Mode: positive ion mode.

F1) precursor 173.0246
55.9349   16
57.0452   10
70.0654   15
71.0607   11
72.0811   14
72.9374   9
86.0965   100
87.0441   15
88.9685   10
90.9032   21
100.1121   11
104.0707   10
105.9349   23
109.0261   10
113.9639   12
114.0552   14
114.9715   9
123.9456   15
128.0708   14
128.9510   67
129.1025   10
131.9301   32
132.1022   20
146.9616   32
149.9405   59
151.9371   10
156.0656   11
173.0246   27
Low-mass fragments fit 57.0452 C2H5N2+. No formula scored well. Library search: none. It comes off at 21 s.

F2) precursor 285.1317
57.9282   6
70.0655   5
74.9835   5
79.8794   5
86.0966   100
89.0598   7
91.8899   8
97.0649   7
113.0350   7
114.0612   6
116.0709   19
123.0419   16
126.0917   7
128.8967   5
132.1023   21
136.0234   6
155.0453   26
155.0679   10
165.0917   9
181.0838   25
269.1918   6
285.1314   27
Low-mass fragments fit 132.1023 C6H14NO2+, 126.0917 C7H12NO+, 116.0709 C5H10NO2+, 89.0598 C4H9O2+, 86.0966 C5H12N+. No formula scored well. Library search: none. It comes off at 102 s.

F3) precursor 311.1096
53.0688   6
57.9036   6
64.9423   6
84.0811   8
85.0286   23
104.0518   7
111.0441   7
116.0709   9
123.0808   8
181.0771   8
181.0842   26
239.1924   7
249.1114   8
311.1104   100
Low-mass fragments fit 116.0709 C5H10NO2+, 85.0286 C4H5O2+, 84.0811 C5H10N+. No formula scored well. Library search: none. It comes off at 103 s.

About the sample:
Source: Mus musculus
Instrument: Q Exactive
Treatment: mono-colonized with Closhidium histolytica
Material: feces
Project: Mono-Colonized GF Reporter Mice
Repository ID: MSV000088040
